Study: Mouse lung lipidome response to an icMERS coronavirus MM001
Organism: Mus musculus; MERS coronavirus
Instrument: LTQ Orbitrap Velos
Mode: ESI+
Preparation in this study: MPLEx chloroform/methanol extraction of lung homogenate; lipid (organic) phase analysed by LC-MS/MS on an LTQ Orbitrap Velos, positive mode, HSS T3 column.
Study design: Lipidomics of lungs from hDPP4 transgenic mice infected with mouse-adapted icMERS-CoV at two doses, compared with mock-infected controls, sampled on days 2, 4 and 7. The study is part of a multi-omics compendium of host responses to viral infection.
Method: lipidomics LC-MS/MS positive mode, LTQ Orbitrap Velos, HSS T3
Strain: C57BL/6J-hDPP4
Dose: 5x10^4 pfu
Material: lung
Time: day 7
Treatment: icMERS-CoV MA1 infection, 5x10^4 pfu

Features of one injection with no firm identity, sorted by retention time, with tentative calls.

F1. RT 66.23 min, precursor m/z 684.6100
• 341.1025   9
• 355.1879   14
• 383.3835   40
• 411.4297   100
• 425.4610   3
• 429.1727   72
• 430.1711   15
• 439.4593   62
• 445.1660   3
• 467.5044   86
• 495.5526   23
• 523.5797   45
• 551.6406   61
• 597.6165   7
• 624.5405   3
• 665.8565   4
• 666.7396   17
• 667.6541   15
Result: Composition C41H82NO6+; not identified further. A better scan would help confirm this.

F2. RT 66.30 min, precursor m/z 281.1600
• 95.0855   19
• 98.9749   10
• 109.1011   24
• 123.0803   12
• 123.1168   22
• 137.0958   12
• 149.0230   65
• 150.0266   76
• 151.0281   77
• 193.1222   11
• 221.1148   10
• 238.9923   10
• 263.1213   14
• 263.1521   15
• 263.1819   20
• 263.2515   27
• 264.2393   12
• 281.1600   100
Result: Unknown.

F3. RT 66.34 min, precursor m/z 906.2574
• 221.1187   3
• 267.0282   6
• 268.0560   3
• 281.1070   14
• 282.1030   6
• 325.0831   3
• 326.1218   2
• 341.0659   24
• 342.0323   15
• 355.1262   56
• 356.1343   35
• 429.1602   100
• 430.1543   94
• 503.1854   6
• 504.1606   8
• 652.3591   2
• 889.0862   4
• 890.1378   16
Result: Likely siloxane background ion. A better scan would help confirm this.

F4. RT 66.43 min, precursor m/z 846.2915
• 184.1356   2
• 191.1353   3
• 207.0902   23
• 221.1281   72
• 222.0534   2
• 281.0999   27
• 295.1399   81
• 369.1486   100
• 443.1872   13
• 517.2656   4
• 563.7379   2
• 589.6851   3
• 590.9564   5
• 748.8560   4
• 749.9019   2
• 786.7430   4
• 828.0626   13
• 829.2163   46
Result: Likely siloxane background ion. A better scan would help confirm this.

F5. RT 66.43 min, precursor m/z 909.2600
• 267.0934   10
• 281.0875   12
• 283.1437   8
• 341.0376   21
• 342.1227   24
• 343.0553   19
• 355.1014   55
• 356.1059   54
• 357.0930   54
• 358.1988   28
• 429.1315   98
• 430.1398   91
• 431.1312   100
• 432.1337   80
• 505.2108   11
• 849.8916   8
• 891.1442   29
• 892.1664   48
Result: Likely siloxane background ion. A better scan would help confirm this.

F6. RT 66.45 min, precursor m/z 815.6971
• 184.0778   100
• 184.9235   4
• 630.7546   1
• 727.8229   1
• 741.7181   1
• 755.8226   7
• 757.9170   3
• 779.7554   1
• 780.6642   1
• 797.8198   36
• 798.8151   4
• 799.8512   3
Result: Composition C47H96N2O6P+; not identified further.

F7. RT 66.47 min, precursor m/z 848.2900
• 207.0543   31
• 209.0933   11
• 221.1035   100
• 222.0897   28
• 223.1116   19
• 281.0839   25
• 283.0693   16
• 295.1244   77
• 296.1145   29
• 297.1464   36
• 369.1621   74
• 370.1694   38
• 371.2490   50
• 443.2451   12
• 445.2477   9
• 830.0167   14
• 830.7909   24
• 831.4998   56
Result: Likely siloxane background ion. A better scan would help confirm this.

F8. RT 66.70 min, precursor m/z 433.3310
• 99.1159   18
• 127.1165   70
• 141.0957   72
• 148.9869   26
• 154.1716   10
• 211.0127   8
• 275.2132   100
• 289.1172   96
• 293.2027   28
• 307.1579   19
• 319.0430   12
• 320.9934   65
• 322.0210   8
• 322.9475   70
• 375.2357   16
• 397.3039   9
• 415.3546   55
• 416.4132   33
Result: Tentative composition C27H45O4+. Much of the strong signal is not assigned to this ion.

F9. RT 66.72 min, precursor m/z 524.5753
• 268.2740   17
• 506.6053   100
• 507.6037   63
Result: Tentative composition C35H74NO+.

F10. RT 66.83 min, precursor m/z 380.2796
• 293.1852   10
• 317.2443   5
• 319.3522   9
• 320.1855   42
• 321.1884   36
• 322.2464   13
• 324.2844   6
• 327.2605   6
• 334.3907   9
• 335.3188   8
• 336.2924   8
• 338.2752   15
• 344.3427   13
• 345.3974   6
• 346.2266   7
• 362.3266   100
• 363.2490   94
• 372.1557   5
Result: Tentative composition C22H38NO4+. Much of the strong signal is not assigned to this ion.

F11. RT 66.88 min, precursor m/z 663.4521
• 439.2025   13 [C26H32O4P+]
• 495.2654   100 [C30H40O4P+]
• 551.3272   75 [C34H48O4P+]
• 607.3895   23 [C38H56O4P+ (loss of C4H8)]
Result: Likely Tris(2,4-di-tert-butylphenyl)phosphate, CC(C)(C)c1ccc(OP(=O)(Oc2ccc(C(C)(C)C)cc2C(C)(C)C)Oc2ccc(C(C)(C)C)cc2C(C)(C)C)c(C(C)(C)C)c1 (C42H63O4P, [M+H]+).
Candidates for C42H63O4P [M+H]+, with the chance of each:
  Tris(2,4-di-tert-butylphenyl)phosphate, CC(C)(C)c1ccc(OP(=O)(Oc2ccc(C(C)(C)C)cc2C(C)(C)C)Oc2ccc(C(C)(C)C)cc2C(C)(C)C)c(C(C)(C)C)c1: 0.80
  tris(3,5-ditert-butylphenyl) phosphate, CC(C)(C)c1cc(OP(=O)(Oc2cc(C(C)(C)C)cc(C(C)(C)C)c2)Oc2cc(C(C)(C)C)cc(C(C)(C)C)c2)cc(C(C)(C)C)c1: 0.04
  none of these: 0.16

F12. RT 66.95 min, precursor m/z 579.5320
• 95.0856   100 [C7H11+]
• 97.1012   47 [C7H13+]
• 107.0857   4 [C8H11+]
• 109.1012   72 [C8H13+]
• 111.1169   29 [C8H15+]
• 121.1011   9 [C9H13+]
• 123.1168   41 [C9H15+]
• 125.1325   8 [C9H17+]
• 135.1168   7 [C10H15+]
• 137.1323   21 [C10H17+]
• 149.1325   7 [C11H17+]
• 151.1479   9 [C11H19+]
• 163.1480   4 [C12H19+]
• 165.1637   5 [C12H21+]
• 179.1796   4
• 221.2260   4
• 239.2364   6 [C16H31O+]
• 562.4565   5
Result: Tentative composition C37H71O4+.

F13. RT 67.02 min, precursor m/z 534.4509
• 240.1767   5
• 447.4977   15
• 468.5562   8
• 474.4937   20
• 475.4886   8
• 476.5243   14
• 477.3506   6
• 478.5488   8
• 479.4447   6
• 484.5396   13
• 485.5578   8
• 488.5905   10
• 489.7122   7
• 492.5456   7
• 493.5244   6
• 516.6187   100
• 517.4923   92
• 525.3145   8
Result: Tentative composition C33H60NO4+. A better scan would help confirm this.

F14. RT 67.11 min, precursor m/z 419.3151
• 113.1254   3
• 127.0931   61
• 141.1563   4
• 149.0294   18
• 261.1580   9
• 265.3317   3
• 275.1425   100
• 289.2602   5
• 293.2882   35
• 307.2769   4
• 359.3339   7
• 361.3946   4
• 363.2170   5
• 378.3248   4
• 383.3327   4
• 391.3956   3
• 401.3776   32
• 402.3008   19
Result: Tentative composition C26H43O4+. Much of the strong signal is not assigned to this ion.

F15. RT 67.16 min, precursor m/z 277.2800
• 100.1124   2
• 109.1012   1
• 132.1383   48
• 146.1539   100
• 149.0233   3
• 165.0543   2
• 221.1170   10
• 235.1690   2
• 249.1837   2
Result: Not annotated.

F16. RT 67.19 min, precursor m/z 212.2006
• 98.1289   4
• 112.1508   6
• 123.1303   5
• 136.1128   3
• 138.0101   4
• 141.1070   11
• 152.1424   100 [C10H18N+ (loss of C3H8O)]
• 152.9317   10
• 154.0752   11
• 155.1808   10
• 167.1746   8
• 169.1711   4
• 170.1696   15
• 170.8482   4
• 177.1031   3
• 184.1837   3
• 194.1294   40
• 195.1743   22 [C13H23O+ (loss of NH3)]
Result: Likely formula C13H25NO ([M+H]+, ion C13H26NO+).

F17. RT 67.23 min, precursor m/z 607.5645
• 93.0701   3
• 95.0857   100 [C7H11+]
• 97.1013   44 [C7H13+]
• 109.1013   69 [C8H13+]
• 111.1170   21 [C8H15+]
• 121.1012   3
• 123.1170   36 [C9H15+]
• 125.1330   4
• 135.1169   2
• 137.1326   15 [C10H17+]
• 151.1482   5 [C11H19+]
• 165.1638   2
• 249.2578   4 [C18H33+]
• 267.2685   9 [C18H35O+]
• 383.1410   2
• 439.2031   9
• 495.2661   14
• 607.5682   41 [precursor]
Result: Composition C39H75O4+; not identified further. Class: Glycerolipids.

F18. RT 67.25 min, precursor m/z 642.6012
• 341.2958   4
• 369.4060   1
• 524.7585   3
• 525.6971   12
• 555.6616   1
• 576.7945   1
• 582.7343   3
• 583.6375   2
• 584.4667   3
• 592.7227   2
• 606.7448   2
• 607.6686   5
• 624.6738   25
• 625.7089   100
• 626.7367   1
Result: Tentative composition C39H80NO5+. Much of the strong signal is not assigned to this ion.

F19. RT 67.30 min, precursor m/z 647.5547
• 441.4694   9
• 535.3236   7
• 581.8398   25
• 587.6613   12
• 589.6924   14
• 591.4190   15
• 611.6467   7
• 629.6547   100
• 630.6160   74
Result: Tentative composition C39H76NaO5+. This ion alone may not settle the call.

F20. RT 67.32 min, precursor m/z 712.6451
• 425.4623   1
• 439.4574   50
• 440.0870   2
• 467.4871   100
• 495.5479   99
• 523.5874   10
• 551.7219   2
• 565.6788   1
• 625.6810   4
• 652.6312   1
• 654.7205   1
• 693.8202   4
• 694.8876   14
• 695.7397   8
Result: Composition C43H86NO6+; not identified further. A better scan would help confirm this.

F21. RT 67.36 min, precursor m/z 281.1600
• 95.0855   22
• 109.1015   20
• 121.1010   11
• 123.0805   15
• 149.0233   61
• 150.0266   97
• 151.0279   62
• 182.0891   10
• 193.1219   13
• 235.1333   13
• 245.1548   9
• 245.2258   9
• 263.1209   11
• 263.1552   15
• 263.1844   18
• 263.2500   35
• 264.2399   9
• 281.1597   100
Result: Unassigned.

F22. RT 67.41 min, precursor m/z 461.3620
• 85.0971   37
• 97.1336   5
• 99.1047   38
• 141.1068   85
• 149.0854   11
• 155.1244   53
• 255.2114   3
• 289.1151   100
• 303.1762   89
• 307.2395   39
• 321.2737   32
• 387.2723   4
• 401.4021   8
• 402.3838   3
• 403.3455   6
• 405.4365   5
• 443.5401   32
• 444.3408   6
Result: Tentative composition C29H49O4+. A better scan would help confirm this. Much of the strong signal is not assigned to this ion.

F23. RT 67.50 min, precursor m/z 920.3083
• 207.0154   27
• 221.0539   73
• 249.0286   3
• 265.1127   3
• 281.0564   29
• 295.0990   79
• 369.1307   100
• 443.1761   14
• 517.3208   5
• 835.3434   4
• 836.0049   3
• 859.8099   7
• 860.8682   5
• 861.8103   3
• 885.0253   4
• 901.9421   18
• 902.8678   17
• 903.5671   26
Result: Likely siloxane background ion. A better scan would help confirm this.

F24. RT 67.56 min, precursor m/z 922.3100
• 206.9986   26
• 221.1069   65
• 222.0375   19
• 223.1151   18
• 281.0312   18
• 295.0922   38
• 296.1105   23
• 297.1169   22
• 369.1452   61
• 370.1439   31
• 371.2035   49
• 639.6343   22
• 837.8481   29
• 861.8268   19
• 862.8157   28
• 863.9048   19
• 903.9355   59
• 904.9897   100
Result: Likely siloxane background ion. A better scan would help confirm this.

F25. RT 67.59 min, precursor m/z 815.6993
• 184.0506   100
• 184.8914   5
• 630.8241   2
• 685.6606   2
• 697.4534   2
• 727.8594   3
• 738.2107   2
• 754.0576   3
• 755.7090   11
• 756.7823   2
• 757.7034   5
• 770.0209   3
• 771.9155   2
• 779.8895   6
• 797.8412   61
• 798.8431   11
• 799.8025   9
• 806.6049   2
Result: Tentative composition C47H96N2O6P+.
